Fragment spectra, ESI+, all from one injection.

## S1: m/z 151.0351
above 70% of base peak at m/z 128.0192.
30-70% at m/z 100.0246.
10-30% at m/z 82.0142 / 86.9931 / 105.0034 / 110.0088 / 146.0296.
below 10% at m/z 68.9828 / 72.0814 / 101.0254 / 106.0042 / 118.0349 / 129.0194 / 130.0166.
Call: Reads as magnesium adduct ion (MgC5H7N2O2+). Elutes at 2.0 min.

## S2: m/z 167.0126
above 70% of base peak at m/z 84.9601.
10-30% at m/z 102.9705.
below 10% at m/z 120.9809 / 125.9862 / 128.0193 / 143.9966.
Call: Likely inorganic or metal-containing ion. Elutes at 2.3 min.

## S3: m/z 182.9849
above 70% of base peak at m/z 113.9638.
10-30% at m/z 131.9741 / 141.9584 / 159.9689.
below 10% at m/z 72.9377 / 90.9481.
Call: Likely inorganic or metal-containing ion. Elutes at 2.1 min.

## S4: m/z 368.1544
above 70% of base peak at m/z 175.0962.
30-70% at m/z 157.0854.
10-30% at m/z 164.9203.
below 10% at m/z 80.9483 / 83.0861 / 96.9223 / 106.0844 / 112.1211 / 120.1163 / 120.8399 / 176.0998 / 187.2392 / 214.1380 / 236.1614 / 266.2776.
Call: C14H26NO10+; most likely C14H22O10 as [M+NH4]+. No structure assigned. This scan alone may not settle the call. Elutes at 2.3 min.
Peak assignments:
  m/z 83.0861 C6H11+
  m/z 157.0854 C8H13O3+
  m/z 175.0962 C8H15O4+
Chance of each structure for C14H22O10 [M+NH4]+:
  15% O=C(O)CCCCCCC(=O)OC1OC(C(=O)O)C(O)C(O)C1O (in silico)
  85% other

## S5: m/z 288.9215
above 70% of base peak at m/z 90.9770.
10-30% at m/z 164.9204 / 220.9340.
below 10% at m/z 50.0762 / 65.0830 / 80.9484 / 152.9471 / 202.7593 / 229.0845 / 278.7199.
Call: Likely inorganic or metal-containing ion. Elutes at 2.2 min.

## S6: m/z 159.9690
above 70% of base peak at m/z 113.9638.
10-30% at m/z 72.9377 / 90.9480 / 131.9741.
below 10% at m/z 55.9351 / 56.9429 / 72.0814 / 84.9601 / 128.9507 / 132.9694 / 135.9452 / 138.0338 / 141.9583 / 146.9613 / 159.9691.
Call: Likely inorganic or metal-containing ion. Elutes at 1.9 min.

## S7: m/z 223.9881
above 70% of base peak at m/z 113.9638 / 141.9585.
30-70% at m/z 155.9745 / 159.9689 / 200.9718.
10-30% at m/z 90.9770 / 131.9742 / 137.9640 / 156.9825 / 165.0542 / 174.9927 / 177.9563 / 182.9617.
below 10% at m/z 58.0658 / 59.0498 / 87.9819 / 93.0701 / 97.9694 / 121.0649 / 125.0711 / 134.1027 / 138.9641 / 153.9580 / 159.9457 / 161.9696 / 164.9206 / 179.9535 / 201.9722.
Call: Likely inorganic or metal-containing ion. Elutes at 2.2 min.

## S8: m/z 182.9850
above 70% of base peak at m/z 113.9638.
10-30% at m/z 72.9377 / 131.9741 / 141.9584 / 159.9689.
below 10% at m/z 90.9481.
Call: Likely inorganic or metal-containing ion. Elutes at 2.3 min.

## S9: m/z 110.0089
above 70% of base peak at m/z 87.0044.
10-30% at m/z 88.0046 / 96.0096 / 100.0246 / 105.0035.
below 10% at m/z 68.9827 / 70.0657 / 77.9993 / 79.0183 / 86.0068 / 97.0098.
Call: Reads as magnesium adduct ion (MgC3H4NO2+). Elutes at 1.9 min.

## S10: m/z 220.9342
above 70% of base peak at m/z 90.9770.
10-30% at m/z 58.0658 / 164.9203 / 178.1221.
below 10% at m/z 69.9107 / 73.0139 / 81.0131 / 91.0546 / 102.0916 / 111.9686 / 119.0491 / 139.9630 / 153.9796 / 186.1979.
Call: Likely inorganic or metal-containing ion. Elutes at 2.3 min.

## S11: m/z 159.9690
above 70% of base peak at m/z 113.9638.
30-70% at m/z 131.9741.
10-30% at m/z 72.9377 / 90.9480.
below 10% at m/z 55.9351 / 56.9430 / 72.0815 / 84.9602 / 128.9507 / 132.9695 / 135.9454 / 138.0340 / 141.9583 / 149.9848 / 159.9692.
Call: Likely inorganic or metal-containing ion. Elutes at 2.3 min.

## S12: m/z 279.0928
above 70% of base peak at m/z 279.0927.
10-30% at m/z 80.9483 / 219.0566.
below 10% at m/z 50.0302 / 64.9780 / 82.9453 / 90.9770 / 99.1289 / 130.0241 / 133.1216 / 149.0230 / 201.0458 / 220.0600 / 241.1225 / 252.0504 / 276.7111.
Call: Ion formula probably C18H16OP+. This scan alone may not settle the call. Elutes at 2.2 min.

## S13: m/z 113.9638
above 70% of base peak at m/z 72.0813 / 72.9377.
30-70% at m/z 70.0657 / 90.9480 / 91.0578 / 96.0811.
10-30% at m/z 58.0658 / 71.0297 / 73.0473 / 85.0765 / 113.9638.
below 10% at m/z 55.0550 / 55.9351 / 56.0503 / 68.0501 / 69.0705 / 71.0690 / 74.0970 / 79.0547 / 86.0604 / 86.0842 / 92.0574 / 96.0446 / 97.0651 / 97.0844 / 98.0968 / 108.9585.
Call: Reads as iron adduct ion (FeC2H4NO+). This scan alone may not settle the call. Elutes at 2.1 min.

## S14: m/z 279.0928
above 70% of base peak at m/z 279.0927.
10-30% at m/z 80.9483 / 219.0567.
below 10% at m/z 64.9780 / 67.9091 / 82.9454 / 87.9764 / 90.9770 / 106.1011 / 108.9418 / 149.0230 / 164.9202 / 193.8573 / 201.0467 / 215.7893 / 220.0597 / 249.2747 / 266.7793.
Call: Ion formula probably C18H16OP+. This scan alone may not settle the call. Elutes at 2.0 min.

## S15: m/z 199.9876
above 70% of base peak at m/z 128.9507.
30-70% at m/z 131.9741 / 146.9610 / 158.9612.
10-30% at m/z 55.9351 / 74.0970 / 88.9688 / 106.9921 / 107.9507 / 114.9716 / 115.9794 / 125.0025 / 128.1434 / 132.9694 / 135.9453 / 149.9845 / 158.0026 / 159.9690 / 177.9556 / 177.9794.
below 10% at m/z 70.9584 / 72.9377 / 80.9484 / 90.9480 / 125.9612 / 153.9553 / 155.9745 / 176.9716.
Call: Likely inorganic or metal-containing ion. Elutes at 2.1 min.

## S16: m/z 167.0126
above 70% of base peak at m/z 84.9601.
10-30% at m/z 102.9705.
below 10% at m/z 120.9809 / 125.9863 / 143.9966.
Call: Likely inorganic or metal-containing ion. Elutes at 2.1 min.

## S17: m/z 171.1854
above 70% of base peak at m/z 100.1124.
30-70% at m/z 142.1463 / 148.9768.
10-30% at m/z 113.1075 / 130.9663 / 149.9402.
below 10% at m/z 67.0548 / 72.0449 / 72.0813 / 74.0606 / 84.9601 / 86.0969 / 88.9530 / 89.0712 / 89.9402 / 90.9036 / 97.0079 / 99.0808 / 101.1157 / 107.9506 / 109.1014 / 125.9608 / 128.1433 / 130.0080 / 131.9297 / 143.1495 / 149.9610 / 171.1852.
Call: C10H23N2+; most likely C10H22N2 as [M+H]+. No structure assigned. Elutes at 2.2 min.
Peak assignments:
  m/z 67.0548 C5H7+
  m/z 72.0813 C4H10N+ (C6H13N lost)
  m/z 86.0969 C5H12N+ (C5H11N lost)
  m/z 100.1124 C6H14N+ (C4H9N lost)
  m/z 113.1075 C6H13N2+ (C4H10 lost)
  m/z 128.1433 C8H18N+ (C2H5N lost)
  m/z 171.1852 C10H23N2+ (precursor)
Chance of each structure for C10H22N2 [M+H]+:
  17% N,N,N',N'-tetraethylethene-1,2-diamine, CCN(C=CN(CC)CC)CC
  83% other

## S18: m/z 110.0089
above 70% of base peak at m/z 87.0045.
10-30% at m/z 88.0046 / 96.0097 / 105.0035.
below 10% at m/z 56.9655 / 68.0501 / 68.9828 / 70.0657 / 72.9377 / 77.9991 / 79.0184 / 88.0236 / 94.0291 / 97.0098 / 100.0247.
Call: Reads as magnesium adduct ion (MgC3H4NO2+). Elutes at 2.3 min.

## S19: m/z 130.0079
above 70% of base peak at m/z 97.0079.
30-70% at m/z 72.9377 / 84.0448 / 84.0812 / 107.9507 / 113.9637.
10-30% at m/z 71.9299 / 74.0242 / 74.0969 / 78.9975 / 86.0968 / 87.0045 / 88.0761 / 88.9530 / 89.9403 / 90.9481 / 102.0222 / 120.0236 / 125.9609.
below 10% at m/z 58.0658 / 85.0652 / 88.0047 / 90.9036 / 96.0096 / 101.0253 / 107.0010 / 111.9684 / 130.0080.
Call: Formula: undetermined. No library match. Elutes at 2.0 min.

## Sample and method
Organism or sample type: Homo sapiens
MS platform: Q Exactive
Study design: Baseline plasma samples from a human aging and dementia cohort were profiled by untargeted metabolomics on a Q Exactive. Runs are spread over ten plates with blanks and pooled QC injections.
Material: blood plasma
Project: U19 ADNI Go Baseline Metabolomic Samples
